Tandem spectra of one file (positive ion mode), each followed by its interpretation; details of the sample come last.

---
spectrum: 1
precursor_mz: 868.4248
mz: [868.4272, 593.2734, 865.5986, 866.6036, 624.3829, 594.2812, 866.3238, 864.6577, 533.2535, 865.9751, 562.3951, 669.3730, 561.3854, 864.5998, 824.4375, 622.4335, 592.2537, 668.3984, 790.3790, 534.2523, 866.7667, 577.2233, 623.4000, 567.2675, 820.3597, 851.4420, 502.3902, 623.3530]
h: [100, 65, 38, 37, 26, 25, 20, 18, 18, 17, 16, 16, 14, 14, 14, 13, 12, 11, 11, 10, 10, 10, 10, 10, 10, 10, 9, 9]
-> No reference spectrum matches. No confident formula. Neutral losses: CO2 to 824.4375, C6H6 to 790.3790. Observed at 13.6 min.

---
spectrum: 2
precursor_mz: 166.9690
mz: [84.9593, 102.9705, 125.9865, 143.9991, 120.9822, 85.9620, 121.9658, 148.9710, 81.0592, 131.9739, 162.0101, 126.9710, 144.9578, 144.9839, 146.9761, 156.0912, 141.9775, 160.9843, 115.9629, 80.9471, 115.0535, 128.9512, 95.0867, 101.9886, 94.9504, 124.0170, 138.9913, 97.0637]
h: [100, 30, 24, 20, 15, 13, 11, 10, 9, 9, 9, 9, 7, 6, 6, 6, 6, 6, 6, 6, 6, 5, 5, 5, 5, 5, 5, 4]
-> Likely inorganic or metal-containing ion. Observed at 15.0 min.

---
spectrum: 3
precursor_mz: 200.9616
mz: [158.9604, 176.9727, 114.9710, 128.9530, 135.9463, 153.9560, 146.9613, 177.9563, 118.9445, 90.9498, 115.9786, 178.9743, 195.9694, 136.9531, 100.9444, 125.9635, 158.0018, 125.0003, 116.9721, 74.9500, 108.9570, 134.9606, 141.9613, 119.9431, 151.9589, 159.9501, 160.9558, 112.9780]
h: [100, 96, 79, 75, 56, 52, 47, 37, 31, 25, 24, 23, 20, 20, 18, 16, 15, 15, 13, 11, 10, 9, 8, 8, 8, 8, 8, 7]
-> Likely inorganic or metal-containing ion. Observed at 15.0 min.

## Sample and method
Source: Mus musculus
Acquired on: maXis
Preparation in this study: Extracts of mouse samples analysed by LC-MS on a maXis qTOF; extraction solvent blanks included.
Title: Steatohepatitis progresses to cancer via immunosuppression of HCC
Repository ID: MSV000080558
